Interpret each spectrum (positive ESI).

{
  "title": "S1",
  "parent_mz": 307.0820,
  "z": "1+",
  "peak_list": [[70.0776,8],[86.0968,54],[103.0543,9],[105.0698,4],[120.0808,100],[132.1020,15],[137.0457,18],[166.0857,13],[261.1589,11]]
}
By mass alone: 103.0543 C8H7+, 86.0968 C5H12N+. Retention time: 3.9 min.

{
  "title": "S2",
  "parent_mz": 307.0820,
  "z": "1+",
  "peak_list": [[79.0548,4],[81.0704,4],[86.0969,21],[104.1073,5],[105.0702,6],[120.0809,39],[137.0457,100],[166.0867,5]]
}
By mass alone: 120.0809 C8H10N+, 105.0702 C8H9+, 86.0969 C5H12N+. Retention time: 3.9 min.

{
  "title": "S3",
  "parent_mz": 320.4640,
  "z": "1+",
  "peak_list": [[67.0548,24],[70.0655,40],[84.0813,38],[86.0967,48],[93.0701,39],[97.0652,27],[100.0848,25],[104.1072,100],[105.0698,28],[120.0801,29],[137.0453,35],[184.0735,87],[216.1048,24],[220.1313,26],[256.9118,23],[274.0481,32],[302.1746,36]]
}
By mass alone: 104.1072 C5H14NO+, 93.0701 C7H9+, 86.0967 C5H12N+, 84.0813 C5H10N+, 70.0655 C4H8N+, 67.0548 C5H7+. Retention time: 3.9 min.

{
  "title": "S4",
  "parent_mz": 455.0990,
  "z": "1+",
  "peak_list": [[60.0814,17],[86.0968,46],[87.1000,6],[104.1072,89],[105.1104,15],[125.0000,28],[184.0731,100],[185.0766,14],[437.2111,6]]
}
By mass alone: 104.1072 C5H14NO+, 86.0968 C5H12N+, 60.0814 C3H10N+. Retention time: 3.8 min.

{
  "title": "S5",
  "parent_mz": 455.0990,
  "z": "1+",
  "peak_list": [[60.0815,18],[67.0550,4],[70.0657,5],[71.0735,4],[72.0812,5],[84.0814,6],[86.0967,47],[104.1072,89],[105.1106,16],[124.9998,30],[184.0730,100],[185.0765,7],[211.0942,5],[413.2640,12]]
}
By mass alone: 104.1072 C5H14NO+, 86.0967 C5H12N+, 84.0814 C5H10N+, 72.0812 C4H10N+, 60.0815 C3H10N+. Retention time: 3.8 min.

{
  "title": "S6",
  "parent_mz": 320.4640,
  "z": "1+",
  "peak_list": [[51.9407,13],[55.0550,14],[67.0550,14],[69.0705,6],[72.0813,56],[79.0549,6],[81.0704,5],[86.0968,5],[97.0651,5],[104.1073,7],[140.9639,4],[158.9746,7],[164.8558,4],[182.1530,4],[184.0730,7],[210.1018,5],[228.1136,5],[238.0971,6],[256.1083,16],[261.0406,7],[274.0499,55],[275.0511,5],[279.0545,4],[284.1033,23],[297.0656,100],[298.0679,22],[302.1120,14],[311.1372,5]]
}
By mass alone: 104.1073 C5H14NO+, 79.0549 C6H7+, 72.0813 C4H10N+, 69.0705 C5H9+, 67.0550 C5H7+, 55.0550 C4H7+. Retention time: 3.8 min.

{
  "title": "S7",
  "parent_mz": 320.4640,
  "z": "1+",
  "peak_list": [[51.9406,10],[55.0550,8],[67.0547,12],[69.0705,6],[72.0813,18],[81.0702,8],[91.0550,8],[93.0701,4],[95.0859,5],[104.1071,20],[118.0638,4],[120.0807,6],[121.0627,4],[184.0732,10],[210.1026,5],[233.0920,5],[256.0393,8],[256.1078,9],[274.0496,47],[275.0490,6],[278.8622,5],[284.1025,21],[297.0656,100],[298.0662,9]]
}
By mass alone: 104.1071 C5H14NO+, 95.0859 C7H11+, 91.0550 C7H7+, 81.0702 C6H9+, 72.0813 C4H10N+, 69.0705 C5H9+, 67.0547 C5H7+, 55.0550 C4H7+. Retention time: 3.8 min.

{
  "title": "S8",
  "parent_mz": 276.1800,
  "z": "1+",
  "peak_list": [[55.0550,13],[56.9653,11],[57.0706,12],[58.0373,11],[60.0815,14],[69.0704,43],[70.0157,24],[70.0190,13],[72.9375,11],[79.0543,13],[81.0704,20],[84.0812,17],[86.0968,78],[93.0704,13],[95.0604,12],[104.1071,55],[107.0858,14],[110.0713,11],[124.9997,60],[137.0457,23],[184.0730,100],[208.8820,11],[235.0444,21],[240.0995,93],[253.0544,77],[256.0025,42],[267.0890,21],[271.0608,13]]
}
By mass alone: 107.0858 C8H11+, 104.1071 C5H14NO+, 93.0704 C7H9+, 86.0968 C5H12N+, 84.0812 C5H10N+, 81.0704 C6H9+, 79.0543 C6H7+, 69.0704 C5H9+, 60.0815 C3H10N+, 57.0706 C4H9+, 55.0550 C4H7+. Retention time: 3.9 min.

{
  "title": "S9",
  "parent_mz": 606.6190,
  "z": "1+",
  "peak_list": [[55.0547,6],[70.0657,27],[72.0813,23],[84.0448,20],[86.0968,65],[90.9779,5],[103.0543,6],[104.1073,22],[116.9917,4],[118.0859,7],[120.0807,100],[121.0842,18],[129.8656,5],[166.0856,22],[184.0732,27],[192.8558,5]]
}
Candidate ion formulas, none certain: C40H80NO2+ (73% of fragment height). If C40H80NO2+: main product ions: 120.0807 C8H10N+, 118.0859 C5H12NO2+, 104.1073 C5H14NO+, 103.0543 C8H7+, 86.0968 C5H12N+, 84.0448 C4H6NO+, 72.0813 C4H10N+, 70.0657 C4H8N+, 55.0547 C4H7+. Retention time: 3.9 min.

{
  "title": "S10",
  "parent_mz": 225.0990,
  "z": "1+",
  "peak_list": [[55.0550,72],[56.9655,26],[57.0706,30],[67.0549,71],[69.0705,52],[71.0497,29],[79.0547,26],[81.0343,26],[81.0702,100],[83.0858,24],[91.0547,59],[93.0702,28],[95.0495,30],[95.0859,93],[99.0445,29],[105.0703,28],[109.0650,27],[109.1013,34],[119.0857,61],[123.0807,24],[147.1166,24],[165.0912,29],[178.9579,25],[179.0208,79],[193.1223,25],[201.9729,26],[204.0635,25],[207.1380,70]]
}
By mass alone: 119.0857 C9H11+, 109.1013 C8H13+, 105.0703 C8H9+, 95.0859 C7H11+, 93.0702 C7H9+, 91.0547 C7H7+, 83.0858 C6H11+, 81.0702 C6H9+, 79.0547 C6H7+, 69.0705 C5H9+, 67.0549 C5H7+, 57.0706 C4H9+, 55.0550 C4H7+. Retention time: 3.8 min.

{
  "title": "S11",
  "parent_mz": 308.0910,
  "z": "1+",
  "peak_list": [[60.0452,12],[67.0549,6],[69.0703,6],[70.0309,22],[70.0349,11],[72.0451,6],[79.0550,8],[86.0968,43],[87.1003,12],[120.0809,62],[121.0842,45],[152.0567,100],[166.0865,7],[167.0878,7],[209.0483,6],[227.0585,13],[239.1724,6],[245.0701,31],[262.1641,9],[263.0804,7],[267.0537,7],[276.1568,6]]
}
Candidate ion formulas, none certain: C10H18N3O6S+ (79% of fragment height). By mass alone: 120.0809 C8H10N+, 86.0968 C5H12N+, 79.0550 C6H7+, 72.0451 C3H6NO+, 69.0703 C5H9+, 67.0549 C5H7+, 60.0452 C2H6NO+. Retention time: 3.8 min.

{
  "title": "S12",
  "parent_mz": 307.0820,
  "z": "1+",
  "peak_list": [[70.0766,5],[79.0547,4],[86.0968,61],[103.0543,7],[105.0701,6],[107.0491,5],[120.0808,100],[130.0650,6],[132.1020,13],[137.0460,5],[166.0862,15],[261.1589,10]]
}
By mass alone: 105.0701 C8H9+, 103.0543 C8H7+, 86.0968 C5H12N+. Retention time: 3.8 min.

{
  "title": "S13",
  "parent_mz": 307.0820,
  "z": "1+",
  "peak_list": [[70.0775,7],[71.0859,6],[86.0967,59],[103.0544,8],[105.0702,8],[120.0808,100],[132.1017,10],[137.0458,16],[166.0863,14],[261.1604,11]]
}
Candidate ion formulas, none certain: C12H17N2NaO4P+ (87% of fragment height). By mass alone: 105.0702 C8H9+, 103.0544 C8H7+, 86.0967 C5H12N+, 71.0859 C5H11+. Retention time: 3.8 min.

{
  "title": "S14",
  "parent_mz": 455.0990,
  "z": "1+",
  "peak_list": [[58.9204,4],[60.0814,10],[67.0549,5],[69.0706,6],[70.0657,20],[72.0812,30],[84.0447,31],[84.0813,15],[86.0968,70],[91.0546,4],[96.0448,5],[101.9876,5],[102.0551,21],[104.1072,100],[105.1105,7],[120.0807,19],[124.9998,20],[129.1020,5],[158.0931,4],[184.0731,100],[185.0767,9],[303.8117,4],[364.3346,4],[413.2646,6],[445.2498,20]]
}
By mass alone: 104.1072 C5H14NO+, 102.0551 C4H8NO2+, 86.0968 C5H12N+, 84.0813 C5H10N+, 84.0447 C4H6NO+, 72.0812 C4H10N+, 70.0657 C4H8N+, 69.0706 C5H9+, 67.0549 C5H7+, 60.0814 C3H10N+. Retention time: 3.9 min.

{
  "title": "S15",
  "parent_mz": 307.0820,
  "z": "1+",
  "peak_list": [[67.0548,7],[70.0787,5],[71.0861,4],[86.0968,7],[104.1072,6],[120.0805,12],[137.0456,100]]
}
By mass alone: 104.1072 C5H14NO+, 86.0968 C5H12N+, 67.0548 C5H7+. Retention time: 3.9 min.

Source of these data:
Sample origin: Papio
Instrument: Q Exactive
Preparation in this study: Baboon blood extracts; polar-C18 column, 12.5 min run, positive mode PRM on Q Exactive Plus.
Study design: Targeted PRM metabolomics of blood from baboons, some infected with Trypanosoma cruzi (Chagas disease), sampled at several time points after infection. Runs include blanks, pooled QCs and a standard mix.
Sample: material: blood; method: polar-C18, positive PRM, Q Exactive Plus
Dataset: Massive UTEP BB Pos PRM 04192019
Repository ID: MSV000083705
